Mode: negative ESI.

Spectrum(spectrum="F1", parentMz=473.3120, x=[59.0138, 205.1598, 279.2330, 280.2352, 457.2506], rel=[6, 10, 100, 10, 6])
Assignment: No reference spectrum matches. Ranked ion formulas (unconfirmed): C25H45O8-, score 0.84. Assuming C25H45O8-: peaks explained: 279.2330 C18H31O2-, 205.1598 C14H21O-, 59.0138 C2H3O2-. Energy setting: 27.5.

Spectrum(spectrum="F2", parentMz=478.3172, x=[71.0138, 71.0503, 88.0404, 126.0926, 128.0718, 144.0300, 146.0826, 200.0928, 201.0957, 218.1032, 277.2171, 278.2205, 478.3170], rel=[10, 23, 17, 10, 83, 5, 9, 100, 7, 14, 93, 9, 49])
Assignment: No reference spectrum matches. No formula scored well. Fragments with one fitting formula: 146.0826 C6H12NO3-, 128.0718 C6H10NO2-, 126.0926 C7H12NO-, 88.0404 C3H6NO2-, 71.0503 C4H7O-, 71.0138 C3H3O2-. Energy setting: 27.5.

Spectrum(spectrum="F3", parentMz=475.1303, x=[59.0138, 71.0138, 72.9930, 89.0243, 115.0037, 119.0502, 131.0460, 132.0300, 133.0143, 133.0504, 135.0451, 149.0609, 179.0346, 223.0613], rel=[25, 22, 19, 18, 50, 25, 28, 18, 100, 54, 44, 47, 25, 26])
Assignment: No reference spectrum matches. No formula scored well. Fragments with one fitting formula: 119.0502 C8H7O-, 115.0037 C4H3O4-, 89.0243 C3H5O3-, 72.9930 C2HO3-, 71.0138 C3H3O2-, 59.0138 C2H3O2-. Often a marker: 89.0243 (lactate); isomers are possible. Energy setting: 27.5.

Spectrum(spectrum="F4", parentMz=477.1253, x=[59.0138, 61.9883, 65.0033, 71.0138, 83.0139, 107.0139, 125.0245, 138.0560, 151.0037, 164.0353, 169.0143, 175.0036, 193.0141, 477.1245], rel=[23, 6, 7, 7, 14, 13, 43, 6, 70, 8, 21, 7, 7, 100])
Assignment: Tentatively CC1OC(OC2C(Oc3cc(O)c(C(=O)O)c(O)c3)OC(CO)C(O)C2O)C(O)C(O)C1O or a related isomer (C19H26O14, [M-H]-). Energy setting: 27.5.
Fragment ions: 59.0138 C2H3O2-; 65.0033 C4HO-; 71.0138 C3H3O2-; 83.0139 C4H3O2-; 125.0245 C6H5O3-; 169.0143 C7H5O5-; 193.0141 C9H5O5-; 477.1245 C19H25O14- precursor
Structure candidates for C19H26O14 [M-H]-, most likely first: CC1OC(OC2C(Oc3cc(O)c(C(=O)O)c(O)c3)OC(CO)C(O)C2O)C(O)C(O)C1O, p=0.34; other, p=0.66

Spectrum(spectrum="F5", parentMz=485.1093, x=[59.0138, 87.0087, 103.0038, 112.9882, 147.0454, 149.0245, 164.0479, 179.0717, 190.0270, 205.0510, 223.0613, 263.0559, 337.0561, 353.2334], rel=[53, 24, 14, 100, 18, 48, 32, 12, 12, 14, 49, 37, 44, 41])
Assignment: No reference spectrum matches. No formula scored well. Fragments with one fitting formula: 149.0245 C8H5O3-, 103.0038 C3H3O4-, 87.0087 C3H3O3-, 59.0138 C2H3O2-. Energy setting: 27.5.

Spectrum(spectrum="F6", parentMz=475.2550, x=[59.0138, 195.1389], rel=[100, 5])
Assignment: Tentative composition C23H39O10-. Energy setting: 27.5.
Fragment ions: 59.0138 C2H3O2-; 195.1389 C12H19O2-

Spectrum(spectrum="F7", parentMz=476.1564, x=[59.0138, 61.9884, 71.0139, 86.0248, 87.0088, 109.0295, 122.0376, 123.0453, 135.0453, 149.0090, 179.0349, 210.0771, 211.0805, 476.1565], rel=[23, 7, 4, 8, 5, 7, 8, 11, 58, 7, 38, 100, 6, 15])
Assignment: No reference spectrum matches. No formula scored well. Fragments with one fitting formula: 123.0453 C7H7O2-, 109.0295 C6H5O2-, 86.0248 C3H4NO2-, 59.0138 C2H3O2-. Energy setting: 27.5.

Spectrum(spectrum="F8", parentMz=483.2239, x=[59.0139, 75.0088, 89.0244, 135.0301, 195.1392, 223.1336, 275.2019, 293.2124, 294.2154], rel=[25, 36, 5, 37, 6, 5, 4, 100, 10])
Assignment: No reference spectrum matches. No formula scored well. Fragments with one fitting formula: 75.0088 C2H3O3-, 59.0139 C2H3O2-. Energy setting: 27.5.

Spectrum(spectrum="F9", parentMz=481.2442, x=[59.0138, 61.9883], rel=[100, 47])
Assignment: Tentative composition C25H37O9-. Energy setting: 27.5.
Fragment ions: 59.0138 C2H3O2-

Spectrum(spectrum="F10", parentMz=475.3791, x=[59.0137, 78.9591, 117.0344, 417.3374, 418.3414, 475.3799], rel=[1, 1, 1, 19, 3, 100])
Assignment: Ion C30H51O4-, likely [M-H]- of C30H52O4; structure open. Energy setting: 27.5.
Fragment ions: 59.0137 C2H3O2-; 117.0344 C8H5O-; 417.3374 C27H45O3-; 475.3799 C30H51O4- precursor

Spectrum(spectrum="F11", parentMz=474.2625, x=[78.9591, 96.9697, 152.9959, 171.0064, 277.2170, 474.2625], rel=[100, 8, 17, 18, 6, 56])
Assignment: Tentatively GP-NAE 18:3, CCC=CCC=CCC=CCCCCCCCC(=O)NCCOP(=O)(O)OCC(O)CO or a related isomer (C23H42NO7P, [M-H]-). Likely class: Glycerophospholipids. Energy setting: 27.5.
Fragment ions: 78.9591 O3P-; 96.9697 H2O4P-; 152.9959 C3H6O5P-; 171.0064 C3H8O6P-; 474.2625 C23H41NO7P- precursor
Structure candidates for C23H42NO7P [M-H]-, most likely first: GP-NAE 18:3, CCC=CCC=CCC=CCCCCCCCC(=O)NCCOP(=O)(O)OCC(O)CO, p=0.58; CCC=CCC=CCC=CCCCCCCCC(=O)C(CN)OP(=O)(O)OCC(O)CO, p=0.06; other, p=0.36

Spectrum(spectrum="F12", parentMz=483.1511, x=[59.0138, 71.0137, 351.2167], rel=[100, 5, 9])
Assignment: Tentative composition C22H27O12-. Energy setting: 27.5.
Fragment ions: 59.0138 C2H3O2-; 71.0137 C3H3O2-

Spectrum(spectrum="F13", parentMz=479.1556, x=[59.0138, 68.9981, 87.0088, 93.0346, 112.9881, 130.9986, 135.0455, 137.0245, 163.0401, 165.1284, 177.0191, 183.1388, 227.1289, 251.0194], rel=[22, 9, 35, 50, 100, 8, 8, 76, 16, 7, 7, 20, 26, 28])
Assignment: Tentative composition C23H27O11-. Energy setting: 27.5.
Fragment ions: 59.0138 C2H3O2-; 68.9981 C3HO2-; 87.0088 C3H3O3-; 93.0346 C6H5O-; 112.9881 C4HO4-; 130.9986 C4H3O5-; 135.0455 C8H7O2-; 137.0245 C7H5O3-; 163.0401 C9H7O3-; 165.1284 C11H17O-; 177.0191 C9H5O4-; 183.1388 C11H19O2-; 227.1289 C12H19O4-

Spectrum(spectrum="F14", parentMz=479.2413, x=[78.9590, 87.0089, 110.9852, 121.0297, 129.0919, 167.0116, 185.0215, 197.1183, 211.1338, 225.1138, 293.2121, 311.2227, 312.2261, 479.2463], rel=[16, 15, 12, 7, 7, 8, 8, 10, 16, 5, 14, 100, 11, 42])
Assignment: Ion C22H40O9P-, likely [M-H]- of C22H41O9P; structure open. Energy setting: 27.5.
Fragment ions: 78.9590 O3P-; 87.0089 C3H3O3-; 110.9852 CH4O4P-; 121.0297 C7H5O2-; 129.0919 C7H13O2-; 167.0116 C4H8O5P-; 197.1183 C11H17O3-; 211.1338 C12H19O3-; 225.1138 C12H17O4-; 293.2121 C18H29O3-; 311.2227 C18H31O4-; 479.2463 C22H40O9P- precursor
Structure candidates for C22H41O9P [M-H]-, most likely first: CCCCCC1OC1CC1OC1CCCCCCCC(=O)OCC(O)COP(=O)(O)OC (in silico), p=0.15; other, p=0.85

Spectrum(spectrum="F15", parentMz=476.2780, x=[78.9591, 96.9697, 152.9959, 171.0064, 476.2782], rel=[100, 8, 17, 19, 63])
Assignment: Likely GP-NAE 18:2, CCCCCC=CCC=CCCCCCCCC(=O)NCCOP(=O)(O)OCC(O)CO or a close isomer (C23H44NO7P, [M-H]-). Likely class: Glycerophospholipids. Energy setting: 27.5.
Fragment ions: 78.9591 O3P-; 96.9697 H2O4P-; 152.9959 C3H6O5P-; 171.0064 C3H8O6P-; 476.2782 C23H43NO7P- precursor
Structure candidates for C23H44NO7P [M-H]-, most likely first: GP-NAE 18:2, CCCCCC=CCC=CCCCCCCCC(=O)NCCOP(=O)(O)OCC(O)CO, p=0.78; other, p=0.22

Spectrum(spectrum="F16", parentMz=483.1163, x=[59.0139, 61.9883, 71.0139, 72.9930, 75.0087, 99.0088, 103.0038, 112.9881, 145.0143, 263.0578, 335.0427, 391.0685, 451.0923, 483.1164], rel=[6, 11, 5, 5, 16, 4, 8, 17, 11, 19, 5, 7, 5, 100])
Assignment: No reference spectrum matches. No formula scored well. Losses from the precursor: CH4O to 451.0923. Fragments with one fitting formula: 145.0143 C5H5O5-, 103.0038 C3H3O4-, 99.0088 C4H3O3-, 75.0087 C2H3O3-, 72.9930 C2HO3-, 71.0139 C3H3O2-, 59.0139 C2H3O2-. Energy setting: 27.5.

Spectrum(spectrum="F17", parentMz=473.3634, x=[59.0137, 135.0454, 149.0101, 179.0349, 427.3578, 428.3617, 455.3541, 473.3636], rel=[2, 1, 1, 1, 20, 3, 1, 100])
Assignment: Composition C30H49O4-; not identified further. Energy setting: 27.5.

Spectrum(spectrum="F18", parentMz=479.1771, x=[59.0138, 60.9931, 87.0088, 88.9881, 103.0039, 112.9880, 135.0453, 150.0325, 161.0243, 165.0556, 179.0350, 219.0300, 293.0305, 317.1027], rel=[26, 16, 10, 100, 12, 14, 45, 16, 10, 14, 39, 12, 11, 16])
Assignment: Tentative composition C20H31O13-. Energy setting: 27.5.
Fragment ions: 59.0138 C2H3O2-; 60.9931 CHO3-; 87.0088 C3H3O3-; 88.9881 C2HO4-; 103.0039 C3H3O4-; 112.9880 C4HO4-; 135.0453 C8H7O2-; 150.0325 C8H6O3-•; 161.0243 C9H5O3-; 165.0556 C9H9O3-; 179.0350 C9H7O4-; 219.0300 C11H7O5-

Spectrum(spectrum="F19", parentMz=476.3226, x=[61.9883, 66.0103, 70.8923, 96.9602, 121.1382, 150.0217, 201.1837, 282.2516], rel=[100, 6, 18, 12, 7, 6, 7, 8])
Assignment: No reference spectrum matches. Ranked ion formulas (unconfirmed): C24H46NO8-, score 0.30. Energy setting: 27.5.

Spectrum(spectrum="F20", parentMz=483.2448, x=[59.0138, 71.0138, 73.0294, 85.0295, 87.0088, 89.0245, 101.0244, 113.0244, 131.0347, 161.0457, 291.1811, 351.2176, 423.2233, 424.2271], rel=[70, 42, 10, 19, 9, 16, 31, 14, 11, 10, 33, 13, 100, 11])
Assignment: Ion C21H39O12-, likely [M+CH3COO]- of C19H36O10; structure open. Likely class: Fatty Acyls. Energy setting: 27.5.
Fragment ions: 59.0138 C2H3O2-; 71.0138 C3H3O2-; 73.0294 C3H5O2-; 85.0295 C4H5O2-; 87.0088 C3H3O3-; 89.0245 C3H5O3-; 101.0244 C4H5O3-; 113.0244 C5H5O3-; 131.0347 C5H7O4-; 161.0457 C6H9O5-; 291.1811 C14H27O6-
Structure candidates for C19H36O10 [M+CH3COO]-, most likely first: CCCCCCCCOC1OC(COC2OCC(O)C(O)C2O)C(O)C(O)C1O, p=0.10; other, p=0.90

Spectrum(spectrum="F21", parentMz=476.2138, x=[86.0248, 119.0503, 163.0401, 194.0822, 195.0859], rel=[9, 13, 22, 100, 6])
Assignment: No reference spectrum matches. No formula scored well. Fragments with one fitting formula: 119.0503 C8H7O-, 86.0248 C3H4NO2-. Energy setting: 27.5.

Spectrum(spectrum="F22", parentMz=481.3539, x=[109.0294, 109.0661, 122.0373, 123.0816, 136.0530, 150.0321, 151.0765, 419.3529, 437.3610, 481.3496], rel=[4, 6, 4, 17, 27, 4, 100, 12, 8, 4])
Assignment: Ion C28H49O6-, likely [M-H]- of C28H50O6; structure open. Energy setting: 27.5.
Fragment ions: 109.0294 C6H5O2-; 109.0661 C7H9O-; 123.0816 C8H11O-; 136.0530 C8H8O2-•; 151.0765 C9H11O2-; 481.3496 C28H49O6- precursor

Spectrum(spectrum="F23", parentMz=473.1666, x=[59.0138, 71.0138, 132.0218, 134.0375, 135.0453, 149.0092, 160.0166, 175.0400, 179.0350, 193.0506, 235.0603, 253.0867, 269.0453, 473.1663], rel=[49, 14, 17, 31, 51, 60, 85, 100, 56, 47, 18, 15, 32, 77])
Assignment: Tentatively 6-Feruloylglucose 2,3,4-trihydroxy-3-methylbutylglycoside, COc1cc(C=CC(=O)OCC2OC(OCC(O)C(C)(O)CO)C(O)C(O)C2O)ccc1O or a related isomer (C21H30O12, [M-H]-). Likely class: Fatty Acyls. Energy setting: 27.5.
Fragment ions: 59.0138 C2H3O2-; 71.0138 C3H3O2-; 134.0375 C8H6O2-•; 135.0453 C8H7O2-; 149.0092 C4H5O6-; 175.0400 C10H7O3-; 179.0350 C9H7O4-; 193.0506 C10H9O4-; 473.1663 C21H29O12- precursor
Structure candidates for C21H30O12 [M-H]-, most likely first: 6-Feruloylglucose 2,3,4-trihydroxy-3-methylbutylglycoside, COc1cc(C=CC(=O)OCC2OC(OCC(O)C(C)(O)CO)C(O)C(O)C2O)ccc1O, p=0.07; COc1cc(C=CC(=O)OCC2OC(OCC(C)(O)C(O)CO)C(O)C(O)C2O)ccc1O (in silico), p=0.03; other, p=0.90

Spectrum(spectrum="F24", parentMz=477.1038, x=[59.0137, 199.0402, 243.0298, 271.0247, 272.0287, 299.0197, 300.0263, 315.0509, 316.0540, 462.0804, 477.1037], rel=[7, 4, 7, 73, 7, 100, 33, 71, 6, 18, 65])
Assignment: Tentatively Neochilenin, COc1c(-c2ccc(OC3OC(CO)C(O)C(O)C3O)c(O)c2)oc2cc(O)cc(O)c2c1=O or a related isomer (C22H22O12, [M-H]-). Likely class: Flavonoids. Energy setting: 27.5.
Fragment ions: 59.0137 C2H3O2-; 199.0402 C12H7O3-; 243.0298 C13H7O5-; 315.0509 C16H11O7-; 462.0804 C21H18O12-•; 477.1037 C22H21O12- precursor

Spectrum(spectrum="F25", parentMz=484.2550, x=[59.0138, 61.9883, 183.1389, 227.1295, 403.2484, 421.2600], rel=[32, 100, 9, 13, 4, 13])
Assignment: Tentative composition C24H38NO9-. Energy setting: 27.5.
Fragment ions: 59.0138 C2H3O2-; 183.1389 C11H19O2-; 227.1295 C12H19O4-

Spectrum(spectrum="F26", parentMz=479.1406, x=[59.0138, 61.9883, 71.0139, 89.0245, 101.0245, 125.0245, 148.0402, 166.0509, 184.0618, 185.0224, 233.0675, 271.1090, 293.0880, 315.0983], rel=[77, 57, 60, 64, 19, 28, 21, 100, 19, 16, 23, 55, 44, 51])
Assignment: Composition C19H27O14-; not identified further. Energy setting: 27.5.
Fragment ions: 59.0138 C2H3O2-; 71.0139 C3H3O2-; 89.0245 C3H5O3-; 101.0245 C4H5O3-; 125.0245 C6H5O3-; 233.0675 C9H13O7-; 293.0880 C11H17O9-

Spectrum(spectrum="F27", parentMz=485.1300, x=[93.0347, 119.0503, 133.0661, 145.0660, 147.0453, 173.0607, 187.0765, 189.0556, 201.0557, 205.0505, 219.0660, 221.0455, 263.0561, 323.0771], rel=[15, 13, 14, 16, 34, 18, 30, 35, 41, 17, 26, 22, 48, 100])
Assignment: Composition C21H25O13-; not identified further. Energy setting: 27.5.
Fragment ions: 93.0347 C6H5O-; 119.0503 C8H7O-; 133.0661 C9H9O-; 145.0660 C10H9O-; 147.0453 C9H7O2-; 173.0607 C11H9O2-; 187.0765 C12H11O2-; 189.0556 C11H9O3-; 201.0557 C12H9O3-; 205.0505 C11H9O4-; 219.0660 C12H11O4-; 221.0455 C11H9O5-; 263.0561 C13H11O6-

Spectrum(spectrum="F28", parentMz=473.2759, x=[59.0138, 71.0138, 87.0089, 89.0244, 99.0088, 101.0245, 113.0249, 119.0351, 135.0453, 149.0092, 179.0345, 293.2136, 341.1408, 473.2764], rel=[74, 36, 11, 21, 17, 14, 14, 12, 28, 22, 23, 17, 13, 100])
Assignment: Tentative composition C24H41O9-. The call may need more than this one scan. Energy setting: 27.5.
Fragment ions: 59.0138 C2H3O2-; 71.0138 C3H3O2-; 87.0089 C3H3O3-; 89.0244 C3H5O3-; 99.0088 C4H3O3-; 101.0245 C4H5O3-; 113.0249 C5H5O3-; 119.0351 C4H7O4-; 135.0453 C8H7O2-; 149.0092 C4H5O6-; 179.0345 C9H7O4-; 293.2136 C18H29O3-; 473.2764 C24H41O9- precursor

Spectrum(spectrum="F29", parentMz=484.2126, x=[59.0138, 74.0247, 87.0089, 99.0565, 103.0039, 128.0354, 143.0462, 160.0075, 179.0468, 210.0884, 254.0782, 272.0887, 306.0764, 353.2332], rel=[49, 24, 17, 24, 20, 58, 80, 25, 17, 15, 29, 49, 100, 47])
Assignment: Ion C22H34N3O7S-, likely [M-H]- of C22H35N3O7S; structure open. Energy setting: 27.5.
Fragment ions: 59.0138 C2H3O2-; 74.0247 C2H4NO2-; 87.0089 C3H3O3-; 99.0565 C4H7N2O-; 103.0039 C3H3O4-; 128.0354 C5H6NO3-; 143.0462 C5H7N2O3-; 160.0075 C5H6NO3S-; 179.0468 C8H7N2O3-; 210.0884 C9H12N3O3-; 254.0782 C10H12N3O5-; 306.0764 C10H16N3O6S-; 353.2332 C18H31N3O4-•

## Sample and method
Source given for the study: Pterocarpus macrocarpus
Mass spectrometer: Q Exactive
Study: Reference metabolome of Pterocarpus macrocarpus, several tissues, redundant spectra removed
